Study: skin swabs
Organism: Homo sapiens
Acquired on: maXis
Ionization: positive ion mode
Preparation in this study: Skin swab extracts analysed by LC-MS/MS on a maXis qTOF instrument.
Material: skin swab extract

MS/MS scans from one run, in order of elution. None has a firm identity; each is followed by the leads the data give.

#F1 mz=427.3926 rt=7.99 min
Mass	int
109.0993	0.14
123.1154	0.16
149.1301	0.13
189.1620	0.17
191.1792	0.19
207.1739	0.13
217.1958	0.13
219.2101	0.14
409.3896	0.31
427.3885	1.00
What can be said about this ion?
The ion is C30H51O+.

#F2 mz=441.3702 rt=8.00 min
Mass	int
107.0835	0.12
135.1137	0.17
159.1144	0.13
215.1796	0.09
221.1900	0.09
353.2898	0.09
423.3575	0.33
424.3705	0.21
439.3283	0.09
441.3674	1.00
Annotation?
Tentative composition C30H49O2+.

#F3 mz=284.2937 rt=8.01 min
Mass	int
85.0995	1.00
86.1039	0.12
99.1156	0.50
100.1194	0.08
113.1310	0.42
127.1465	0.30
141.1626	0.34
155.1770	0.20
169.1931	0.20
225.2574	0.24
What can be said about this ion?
Tentative composition C18H38NO+. A better scan would help confirm this.
Peak formulas, by exact mass: m/z 85.0995 C6H13+; m/z 99.1156 C7H15+; m/z 113.1310 C8H17+; m/z 127.1465 C9H19+; m/z 141.1626 C10H21+; m/z 169.1931 C12H25+; m/z 225.2574 C16H33+ (C2H5NO lost)

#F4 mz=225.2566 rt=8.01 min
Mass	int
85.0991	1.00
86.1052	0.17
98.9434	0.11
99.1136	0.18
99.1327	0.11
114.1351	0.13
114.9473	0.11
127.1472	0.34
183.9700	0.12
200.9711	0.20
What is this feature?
The ion is C16H33+. A better scan would help confirm this. Some main peaks are unassigned, so the spectrum may be mixed.

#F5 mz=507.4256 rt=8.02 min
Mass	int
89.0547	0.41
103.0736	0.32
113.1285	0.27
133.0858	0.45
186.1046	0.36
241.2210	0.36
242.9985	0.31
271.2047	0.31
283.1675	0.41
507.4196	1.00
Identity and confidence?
The ion is C28H59O7+. A better scan would help confirm this.

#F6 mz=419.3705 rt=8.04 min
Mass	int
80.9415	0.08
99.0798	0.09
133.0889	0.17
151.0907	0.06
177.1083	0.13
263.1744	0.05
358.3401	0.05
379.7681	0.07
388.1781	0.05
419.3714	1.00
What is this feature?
Tentative composition C24H51O5+.

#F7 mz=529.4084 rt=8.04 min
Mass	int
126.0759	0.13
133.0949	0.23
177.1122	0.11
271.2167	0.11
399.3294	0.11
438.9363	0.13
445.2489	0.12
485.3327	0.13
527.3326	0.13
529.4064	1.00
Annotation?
The ion is C28H58NaO7+. Another ion of the same compound would help confirm this. Some main peaks are unassigned, so the spectrum may be mixed.

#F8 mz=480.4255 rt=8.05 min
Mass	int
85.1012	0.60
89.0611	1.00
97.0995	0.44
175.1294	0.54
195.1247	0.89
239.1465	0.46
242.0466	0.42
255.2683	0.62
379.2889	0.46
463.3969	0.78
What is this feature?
The ion is C26H58NO6+. A better scan would help confirm this.

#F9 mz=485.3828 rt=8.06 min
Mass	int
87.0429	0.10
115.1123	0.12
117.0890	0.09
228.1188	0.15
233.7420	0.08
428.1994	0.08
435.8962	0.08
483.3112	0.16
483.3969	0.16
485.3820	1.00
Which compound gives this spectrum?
Tentative composition C26H54NaO6+. Another ion of the same compound would help confirm this.

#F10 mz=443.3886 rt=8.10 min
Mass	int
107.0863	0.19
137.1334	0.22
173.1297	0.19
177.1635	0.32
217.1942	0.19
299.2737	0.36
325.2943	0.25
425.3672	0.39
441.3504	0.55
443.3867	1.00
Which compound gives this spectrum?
Tentative composition C30H51O2+. Some main peaks are unassigned, so the spectrum may be mixed.

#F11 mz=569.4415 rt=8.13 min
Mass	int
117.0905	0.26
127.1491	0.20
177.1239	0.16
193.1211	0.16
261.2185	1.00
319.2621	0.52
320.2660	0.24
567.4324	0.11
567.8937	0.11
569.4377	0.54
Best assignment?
Fragments with one fitting formula: 127.1491 C9H19+. Tentative formulas, best first: C32H62N2O4P+ (84% of fragment height).

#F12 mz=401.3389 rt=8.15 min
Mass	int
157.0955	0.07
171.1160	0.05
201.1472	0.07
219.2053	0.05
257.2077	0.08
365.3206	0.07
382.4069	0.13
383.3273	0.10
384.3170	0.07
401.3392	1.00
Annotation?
Tentative composition C27H45O2+. A better scan would help confirm this.

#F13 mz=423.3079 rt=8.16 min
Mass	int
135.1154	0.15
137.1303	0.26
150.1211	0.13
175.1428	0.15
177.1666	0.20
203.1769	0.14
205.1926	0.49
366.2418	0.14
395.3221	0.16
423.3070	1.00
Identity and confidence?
The ion is C23H44NaO5+. Another ion of the same compound would help confirm this.

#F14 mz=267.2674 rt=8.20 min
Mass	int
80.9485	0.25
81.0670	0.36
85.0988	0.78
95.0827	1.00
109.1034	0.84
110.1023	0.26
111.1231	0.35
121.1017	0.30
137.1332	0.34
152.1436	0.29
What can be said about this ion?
Fragments with one fitting formula: 137.1332 C10H17+.

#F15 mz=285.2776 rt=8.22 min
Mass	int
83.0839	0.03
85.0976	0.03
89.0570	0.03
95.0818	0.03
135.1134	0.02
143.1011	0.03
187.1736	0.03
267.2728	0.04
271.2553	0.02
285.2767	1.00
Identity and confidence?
Tentative composition C18H37O2+.

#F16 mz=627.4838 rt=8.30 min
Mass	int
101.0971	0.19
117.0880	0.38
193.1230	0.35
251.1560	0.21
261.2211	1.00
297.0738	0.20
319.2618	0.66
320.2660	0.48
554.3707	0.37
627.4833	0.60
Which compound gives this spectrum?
Tentative composition C36H67O8+. The call may need more than this one scan.

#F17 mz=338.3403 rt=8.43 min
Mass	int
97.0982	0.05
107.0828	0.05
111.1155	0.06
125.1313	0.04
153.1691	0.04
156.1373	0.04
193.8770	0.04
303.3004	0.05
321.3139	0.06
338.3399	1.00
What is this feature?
Tentative composition C22H44NO+.

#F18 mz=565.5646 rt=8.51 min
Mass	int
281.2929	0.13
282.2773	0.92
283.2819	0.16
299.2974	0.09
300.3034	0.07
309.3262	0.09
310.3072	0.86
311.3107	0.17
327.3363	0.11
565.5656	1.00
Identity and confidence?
Likely N-[2-(hexadecanoylamino)ethyl]octadecanamide, CCCCCCCCCCCCCCCCCC(=O)NCCNC(=O)CCCCCCCCCCCCCCC or a close isomer (C36H72N2O2, [M+H]+).
Candidates for C36H72N2O2 [M+H]+, with the chance of each: N-[2-(hexadecanoylamino)ethyl]octadecanamide, CCCCCCCCCCCCCCCCCC(=O)NCCNC(=O)CCCCCCCCCCCCCCC (0.71); none of these (0.29)
Peak formulas, by exact mass: m/z 281.2929 C18H37N2+; m/z 282.2773 C18H36NO+; m/z 299.2974 C19H39O2+; m/z 309.3262 C20H41N2+; m/z 310.3072 C20H40NO+; m/z 327.3363 C20H43N2O+; m/z 565.5656 C36H73N2O2+ (precursor)

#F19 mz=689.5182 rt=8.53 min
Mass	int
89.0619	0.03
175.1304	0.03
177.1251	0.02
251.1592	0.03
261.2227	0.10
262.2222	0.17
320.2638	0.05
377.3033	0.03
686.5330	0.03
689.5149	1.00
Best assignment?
Tentative composition C36H74NaO10+. Another ion of the same compound would help confirm this.

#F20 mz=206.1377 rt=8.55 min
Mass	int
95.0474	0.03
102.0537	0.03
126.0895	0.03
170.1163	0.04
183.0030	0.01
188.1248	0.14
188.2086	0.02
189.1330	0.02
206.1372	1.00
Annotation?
The ion is C9H20NO4+. A better scan would help confirm this.

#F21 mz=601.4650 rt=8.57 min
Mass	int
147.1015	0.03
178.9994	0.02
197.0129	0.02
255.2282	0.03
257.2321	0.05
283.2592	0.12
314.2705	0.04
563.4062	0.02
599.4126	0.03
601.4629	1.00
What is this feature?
The ion is C32H66NaO8+. Another ion of the same compound would help confirm this.

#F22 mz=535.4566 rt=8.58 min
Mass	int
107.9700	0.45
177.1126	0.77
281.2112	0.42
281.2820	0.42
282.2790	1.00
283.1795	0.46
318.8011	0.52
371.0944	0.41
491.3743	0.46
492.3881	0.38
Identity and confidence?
Tentative composition C30H63O7+. A better scan would help confirm this. Some main peaks are unassigned, so the spectrum may be mixed.

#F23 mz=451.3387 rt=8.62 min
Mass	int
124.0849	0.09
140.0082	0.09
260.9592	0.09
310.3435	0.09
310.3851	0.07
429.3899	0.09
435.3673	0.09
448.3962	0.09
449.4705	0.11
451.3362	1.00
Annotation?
Tentative composition C25H48NaO5+. Another ion of the same compound would help confirm this.

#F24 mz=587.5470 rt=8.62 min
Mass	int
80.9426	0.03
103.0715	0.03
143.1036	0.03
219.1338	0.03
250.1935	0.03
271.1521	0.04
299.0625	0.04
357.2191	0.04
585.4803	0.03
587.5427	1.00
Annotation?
The ion is C36H72N2NaO2+. Another ion of the same compound would help confirm this.

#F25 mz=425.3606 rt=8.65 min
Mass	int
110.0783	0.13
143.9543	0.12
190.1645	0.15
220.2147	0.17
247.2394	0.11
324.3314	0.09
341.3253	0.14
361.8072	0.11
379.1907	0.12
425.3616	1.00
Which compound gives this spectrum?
The ion is C24H50NaO4+. Another ion of the same compound would help confirm this.

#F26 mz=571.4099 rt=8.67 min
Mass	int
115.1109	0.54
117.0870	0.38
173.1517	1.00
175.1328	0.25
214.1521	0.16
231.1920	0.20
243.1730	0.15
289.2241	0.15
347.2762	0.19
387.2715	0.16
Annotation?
No annotation.

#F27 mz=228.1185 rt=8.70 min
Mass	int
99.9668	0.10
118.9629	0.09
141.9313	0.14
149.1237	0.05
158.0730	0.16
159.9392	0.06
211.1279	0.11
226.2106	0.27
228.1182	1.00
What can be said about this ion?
Tentative composition C9H19NNaO4+. Another ion of the same compound would help confirm this.

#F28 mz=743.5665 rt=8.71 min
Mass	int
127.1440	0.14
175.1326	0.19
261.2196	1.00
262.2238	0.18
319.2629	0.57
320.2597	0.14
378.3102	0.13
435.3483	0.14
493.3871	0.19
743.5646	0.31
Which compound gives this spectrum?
Tentative composition C42H80O8P+. Another ion of the same compound would help confirm this.
Peak formulas, by exact mass: m/z 175.1326 C9H19O3+; m/z 261.2196 C18H29O+; m/z 319.2629 C21H35O2+; m/z 435.3483 C27H47O4+; m/z 493.3871 C30H53O5+; m/z 743.5646 C42H80O8P+ (precursor)

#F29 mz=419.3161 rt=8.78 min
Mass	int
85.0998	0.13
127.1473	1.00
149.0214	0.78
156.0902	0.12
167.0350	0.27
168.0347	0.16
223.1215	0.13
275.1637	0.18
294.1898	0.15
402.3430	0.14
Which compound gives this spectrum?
Likely Diisononyl phthalate, CC(C)CCCCCCOC(=O)c1ccccc1C(=O)OCCCCCCC(C)C or a close isomer (C26H42O4, [M+H]+). Likely class: Benzene and substituted derivatives. A better scan would help confirm this.
Candidates for C26H42O4 [M+H]+, with the chance of each: Diisononyl phthalate, CC(C)CCCCCCOC(=O)c1ccccc1C(=O)OCCCCCCC(C)C (0.35); Bis(3,5,5-trimethylhexyl) phthalate, CC(CCOC(=O)c1ccccc1C(=O)OCCC(C)CC(C)(C)C)CC(C)(C)C (0.12); bis(3,3-dimethylheptan-2-yl) benzene-1,2-dicarboxylate, CCCCC(C)(C)C(C)OC(=O)c1ccccc1C(=O)OC(C)C(C)(C)CCCC (0.06); bis(4,5,5-trimethylhexyl) benzene-1,2-dicarboxylate, CC(CCCOC(=O)c1ccccc1C(=O)OCCCC(C)C(C)(C)C)C(C)(C)C (0.04); bis(4,6-dimethylheptyl) benzene-1,2-dicarboxylate, CC(C)CC(C)CCCOC(=O)c1ccccc1C(=O)OCCCC(C)CC(C)C (0.03); none of these (0.40)
Peak formulas, by exact mass: m/z 85.0998 C6H13+; m/z 127.1473 C9H19+; m/z 149.0214 C8H5O3+; m/z 167.0350 C8H7O4+; m/z 275.1637 C17H23O3+

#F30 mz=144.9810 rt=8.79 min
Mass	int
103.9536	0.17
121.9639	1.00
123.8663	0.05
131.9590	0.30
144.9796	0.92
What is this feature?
Reads as inorganic or metal-containing ion.

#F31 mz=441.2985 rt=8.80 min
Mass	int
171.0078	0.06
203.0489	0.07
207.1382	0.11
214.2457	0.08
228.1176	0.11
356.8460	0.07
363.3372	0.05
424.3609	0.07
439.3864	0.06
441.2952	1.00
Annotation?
The ion is C26H42NaO4+. Another ion of the same compound would help confirm this.

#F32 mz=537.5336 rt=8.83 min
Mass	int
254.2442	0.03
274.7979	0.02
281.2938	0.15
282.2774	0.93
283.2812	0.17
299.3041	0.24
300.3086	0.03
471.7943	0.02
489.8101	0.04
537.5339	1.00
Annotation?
[M+H]+ of C34H68N2O2; a weak lead is N-[2-(hexadecanoylamino)ethyl]hexadecanamide, CCCCCCCCCCCCCCCC(=O)NCCNC(=O)CCCCCCCCCCCCCCC or something close to it. Likely class: Fatty Acyls.
Candidates for C34H68N2O2 [M+H]+, with the chance of each: N-[2-(hexadecanoylamino)ethyl]hexadecanamide, CCCCCCCCCCCCCCCC(=O)NCCNC(=O)CCCCCCCCCCCCCCC (0.67); none of these (0.33)
Peak formulas, by exact mass: m/z 281.2938 C18H37N2+; m/z 282.2774 C18H36NO+; m/z 299.3041 C18H39N2O+; m/z 537.5339 C34H69N2O2+ (precursor)

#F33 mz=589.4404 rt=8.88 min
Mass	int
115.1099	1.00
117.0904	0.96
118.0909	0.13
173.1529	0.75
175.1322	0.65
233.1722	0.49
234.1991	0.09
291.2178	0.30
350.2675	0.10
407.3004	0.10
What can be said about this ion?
Tentative formulas, best first: C31H61N2O8+ (86% of fragment height).

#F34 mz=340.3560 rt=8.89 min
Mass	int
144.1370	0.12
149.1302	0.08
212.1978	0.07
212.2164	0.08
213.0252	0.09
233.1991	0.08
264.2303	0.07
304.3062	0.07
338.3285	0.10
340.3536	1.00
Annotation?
Tentative composition C22H46NO+. The call may need more than this one scan.
